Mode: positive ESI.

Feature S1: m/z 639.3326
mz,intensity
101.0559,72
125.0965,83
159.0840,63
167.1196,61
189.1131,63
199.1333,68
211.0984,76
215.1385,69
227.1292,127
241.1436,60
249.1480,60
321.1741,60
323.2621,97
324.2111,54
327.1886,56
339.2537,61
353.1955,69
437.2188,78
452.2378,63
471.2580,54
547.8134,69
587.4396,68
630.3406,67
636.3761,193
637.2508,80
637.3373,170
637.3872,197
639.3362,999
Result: Best ion formula, uncertain: C31H52NaO12+. A better scan would help confirm this. RT 314 s.

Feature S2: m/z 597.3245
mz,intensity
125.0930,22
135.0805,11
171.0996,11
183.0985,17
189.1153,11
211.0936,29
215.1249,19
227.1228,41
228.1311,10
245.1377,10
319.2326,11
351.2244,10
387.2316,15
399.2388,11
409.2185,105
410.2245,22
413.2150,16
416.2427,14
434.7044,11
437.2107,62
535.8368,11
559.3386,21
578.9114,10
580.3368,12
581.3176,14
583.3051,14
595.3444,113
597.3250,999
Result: Ion formula C29H50NaO11+; adduct and structure open. Another ion of the same compound would help confirm this. RT 299 s.

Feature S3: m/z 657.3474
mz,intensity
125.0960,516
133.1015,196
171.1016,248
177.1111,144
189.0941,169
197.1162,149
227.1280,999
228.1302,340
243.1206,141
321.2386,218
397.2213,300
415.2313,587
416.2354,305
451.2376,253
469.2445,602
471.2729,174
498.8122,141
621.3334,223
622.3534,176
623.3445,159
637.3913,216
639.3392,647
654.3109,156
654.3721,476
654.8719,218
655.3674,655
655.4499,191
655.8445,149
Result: Fragments with one fitting formula: 171.1016 C9H15O3+, 133.1015 C10H13+, 125.0960 C8H13O+. RT 312 s.

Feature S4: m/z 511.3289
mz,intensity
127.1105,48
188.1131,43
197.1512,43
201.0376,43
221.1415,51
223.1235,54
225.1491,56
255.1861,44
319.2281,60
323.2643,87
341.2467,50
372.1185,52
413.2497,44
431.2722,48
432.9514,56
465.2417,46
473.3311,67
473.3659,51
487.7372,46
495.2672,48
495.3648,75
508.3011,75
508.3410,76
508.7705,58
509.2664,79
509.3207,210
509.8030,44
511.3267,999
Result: Unknown. RT 316 s.

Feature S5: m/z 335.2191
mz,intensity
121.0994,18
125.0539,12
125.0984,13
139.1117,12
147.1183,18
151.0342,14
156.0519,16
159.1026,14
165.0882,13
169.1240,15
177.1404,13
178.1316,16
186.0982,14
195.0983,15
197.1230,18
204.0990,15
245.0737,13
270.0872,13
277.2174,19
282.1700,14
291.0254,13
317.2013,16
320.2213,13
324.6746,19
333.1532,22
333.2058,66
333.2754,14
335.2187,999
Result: Best ion formula, uncertain: C18H32NaO4+. RT 305 s.

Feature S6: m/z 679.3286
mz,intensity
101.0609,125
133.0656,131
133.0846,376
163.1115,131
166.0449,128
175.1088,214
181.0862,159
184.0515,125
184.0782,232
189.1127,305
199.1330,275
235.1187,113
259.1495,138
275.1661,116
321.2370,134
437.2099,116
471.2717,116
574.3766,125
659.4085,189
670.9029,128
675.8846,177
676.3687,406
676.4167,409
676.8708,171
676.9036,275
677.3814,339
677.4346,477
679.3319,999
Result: Fragments with one fitting formula: 163.1115 C11H15O+. RT 313 s.

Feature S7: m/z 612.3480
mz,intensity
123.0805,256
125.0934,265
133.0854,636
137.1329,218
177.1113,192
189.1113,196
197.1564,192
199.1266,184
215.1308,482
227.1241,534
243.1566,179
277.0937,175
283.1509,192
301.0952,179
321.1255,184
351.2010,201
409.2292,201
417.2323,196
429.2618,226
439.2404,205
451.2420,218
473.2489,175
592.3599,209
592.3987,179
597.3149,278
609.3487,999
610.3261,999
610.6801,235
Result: Fragments with one fitting formula: 137.1329 C10H17+, 123.0805 C8H11O+. RT 311 s.

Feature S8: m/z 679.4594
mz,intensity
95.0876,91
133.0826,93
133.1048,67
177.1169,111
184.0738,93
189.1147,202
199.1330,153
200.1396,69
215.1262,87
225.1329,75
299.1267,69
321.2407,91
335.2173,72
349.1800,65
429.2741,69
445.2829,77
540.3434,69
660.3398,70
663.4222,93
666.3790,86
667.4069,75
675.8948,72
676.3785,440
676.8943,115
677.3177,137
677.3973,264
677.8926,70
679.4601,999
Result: Best ion formula, uncertain: C33H68NaO12+. Another ion of the same compound would help confirm this. RT 308 s.

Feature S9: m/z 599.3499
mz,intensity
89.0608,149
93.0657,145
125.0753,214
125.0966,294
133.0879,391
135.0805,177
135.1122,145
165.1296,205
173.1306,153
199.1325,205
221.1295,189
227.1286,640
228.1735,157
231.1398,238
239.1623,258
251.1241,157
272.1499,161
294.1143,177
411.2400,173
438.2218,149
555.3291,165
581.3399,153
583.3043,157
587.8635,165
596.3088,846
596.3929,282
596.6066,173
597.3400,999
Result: Precursor loses H2O to 581.3399. Fragments with one fitting formula: 135.1122 C5H15N2O2+, 135.0805 C9H11O+, 125.0966 C8H13O+. RT 310 s.

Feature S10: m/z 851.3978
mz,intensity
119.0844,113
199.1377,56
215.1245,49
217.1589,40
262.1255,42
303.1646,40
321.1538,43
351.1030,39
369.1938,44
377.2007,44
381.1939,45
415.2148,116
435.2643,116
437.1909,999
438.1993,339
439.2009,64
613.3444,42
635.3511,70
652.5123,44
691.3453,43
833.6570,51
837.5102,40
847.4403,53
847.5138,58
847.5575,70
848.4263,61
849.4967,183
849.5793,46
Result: Best ion formula, uncertain: C48H60NaO12+. A better scan would help confirm this. (p = 0.77). RT 301 s.
Peak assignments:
m/z 119.0844 C9H11+
m/z 215.1245 C9H20NaO4+
m/z 217.1589 C15H21O+
m/z 321.1538 C14H25O8+
m/z 415.2148 C17H35O11+
m/z 435.2643 C30H36NaO+
m/z 438.1993 C24H31NaO6+•
m/z 613.3444 C46H45O+

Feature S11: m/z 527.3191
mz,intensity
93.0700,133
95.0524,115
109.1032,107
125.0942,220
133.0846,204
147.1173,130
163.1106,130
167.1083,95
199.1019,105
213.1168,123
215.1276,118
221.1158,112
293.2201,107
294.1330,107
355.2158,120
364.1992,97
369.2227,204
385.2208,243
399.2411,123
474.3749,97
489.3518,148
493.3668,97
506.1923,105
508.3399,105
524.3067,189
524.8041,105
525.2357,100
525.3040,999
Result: Best ion formula, uncertain: C28H47O9+. A better scan would help confirm this. RT 308 s.

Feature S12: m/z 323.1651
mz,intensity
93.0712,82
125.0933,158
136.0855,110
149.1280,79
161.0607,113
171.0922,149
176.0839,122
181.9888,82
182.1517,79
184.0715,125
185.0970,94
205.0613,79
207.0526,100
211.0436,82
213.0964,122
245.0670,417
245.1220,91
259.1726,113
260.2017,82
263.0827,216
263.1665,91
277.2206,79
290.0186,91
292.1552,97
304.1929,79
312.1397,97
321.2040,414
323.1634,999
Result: Best ion formula, uncertain: C21H23O3+. A better scan would help confirm this. Some main peaks are unassigned, so the spectrum may be mixed. RT 306 s.

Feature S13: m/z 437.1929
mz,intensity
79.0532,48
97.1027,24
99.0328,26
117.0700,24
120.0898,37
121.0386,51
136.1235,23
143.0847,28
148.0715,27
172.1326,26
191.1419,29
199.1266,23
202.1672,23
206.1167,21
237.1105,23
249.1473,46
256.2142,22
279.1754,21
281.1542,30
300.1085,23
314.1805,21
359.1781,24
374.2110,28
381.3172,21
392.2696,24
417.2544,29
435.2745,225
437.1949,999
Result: Best ion formula, uncertain: C24H30NaO6+. A better scan would help confirm this. RT 302 s.

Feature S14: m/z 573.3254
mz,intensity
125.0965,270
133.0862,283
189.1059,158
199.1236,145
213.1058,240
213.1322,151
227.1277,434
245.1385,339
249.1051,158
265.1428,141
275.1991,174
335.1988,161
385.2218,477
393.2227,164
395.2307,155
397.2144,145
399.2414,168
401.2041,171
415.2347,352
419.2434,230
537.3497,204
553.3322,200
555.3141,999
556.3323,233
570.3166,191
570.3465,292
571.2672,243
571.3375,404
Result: Best ion formula, uncertain: C30H45N4O7+. A better scan would help confirm this. (p = 0.71). RT 313 s.
Peak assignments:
m/z 125.0965 C8H13O+
m/z 199.1236 C13H15N2+
m/z 265.1428 C15H21O4+
m/z 275.1991 C18H27O2+
m/z 395.2307 C24H31N2O3+
m/z 397.2144 C28H29O2+
m/z 399.2414 C27H31N2O+
m/z 401.2041 C17H29N4O7+
m/z 419.2434 C24H35O6+
m/z 555.3141 C30H43N4O6+ (loss of H2O)

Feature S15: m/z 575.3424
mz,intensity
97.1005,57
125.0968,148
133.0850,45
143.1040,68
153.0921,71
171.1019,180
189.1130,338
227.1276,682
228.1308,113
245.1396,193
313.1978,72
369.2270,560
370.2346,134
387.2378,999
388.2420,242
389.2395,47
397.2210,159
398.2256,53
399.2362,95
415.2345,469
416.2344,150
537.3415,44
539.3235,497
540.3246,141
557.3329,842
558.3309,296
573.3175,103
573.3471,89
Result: Best ion formula, uncertain: C29H51O11+. Another ion of the same compound would help confirm this. (p = 0.82). RT 299 s.
Peak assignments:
m/z 97.1005 C7H13+
m/z 125.0968 C8H13O+
m/z 133.0850 C6H13O3+
m/z 171.1019 C9H15O3+
m/z 227.1276 C12H19O4+
m/z 369.2270 C20H33O6+
m/z 370.2346 C20H34O6+•
m/z 387.2378 C20H35O7+
m/z 397.2210 C21H33O7+
m/z 399.2362 C21H35O7+
m/z 557.3329 C29H49O10+ (loss of H2O)

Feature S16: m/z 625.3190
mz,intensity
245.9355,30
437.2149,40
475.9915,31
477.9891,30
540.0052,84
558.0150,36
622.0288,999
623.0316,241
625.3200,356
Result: Best ion formula, uncertain: C30H50NaO12+. Another ion of the same compound would help confirm this. Some main peaks are unassigned, so the spectrum may be mixed. RT 305 s.

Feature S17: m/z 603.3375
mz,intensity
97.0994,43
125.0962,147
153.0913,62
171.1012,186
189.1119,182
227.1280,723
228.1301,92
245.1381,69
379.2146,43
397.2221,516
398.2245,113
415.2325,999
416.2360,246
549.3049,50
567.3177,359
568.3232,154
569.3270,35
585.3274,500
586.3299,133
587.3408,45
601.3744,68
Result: Best ion formula, uncertain: C30H51O12+. RT 304 s.
Peak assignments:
m/z 125.0962 C8H13O+
m/z 153.0913 C9H13O2+
m/z 171.1012 C9H15O3+
m/z 189.1119 C9H17O4+
m/z 227.1280 C12H19O4+
m/z 245.1381 C12H21O5+
m/z 397.2221 C21H33O7+
m/z 415.2325 C21H35O8+
m/z 549.3049 C30H45O9+ (loss of 3 H2O)
m/z 567.3177 C30H47O10+ (loss of 2 H2O)
m/z 585.3274 C30H49O11+ (loss of H2O)

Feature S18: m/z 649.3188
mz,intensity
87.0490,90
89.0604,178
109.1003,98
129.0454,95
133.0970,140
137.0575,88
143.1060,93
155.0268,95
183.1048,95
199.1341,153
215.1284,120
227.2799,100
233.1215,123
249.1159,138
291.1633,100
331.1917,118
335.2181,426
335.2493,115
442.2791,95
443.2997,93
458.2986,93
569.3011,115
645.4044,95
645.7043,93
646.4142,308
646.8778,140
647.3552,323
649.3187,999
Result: Fragments with one fitting formula: 133.0970 C5H13N2O2+, 109.1003 C8H13+. RT 314 s.

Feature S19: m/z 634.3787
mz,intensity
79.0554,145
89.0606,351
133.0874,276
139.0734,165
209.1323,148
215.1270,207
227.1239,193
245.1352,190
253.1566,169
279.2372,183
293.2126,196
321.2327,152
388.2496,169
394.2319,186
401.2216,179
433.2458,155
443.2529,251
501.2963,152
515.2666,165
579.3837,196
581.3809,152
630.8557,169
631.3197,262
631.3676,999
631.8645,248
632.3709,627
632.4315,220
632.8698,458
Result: Best ion formula, uncertain: C31H56NO12+. Another ion of the same compound would help confirm this. RT 311 s.
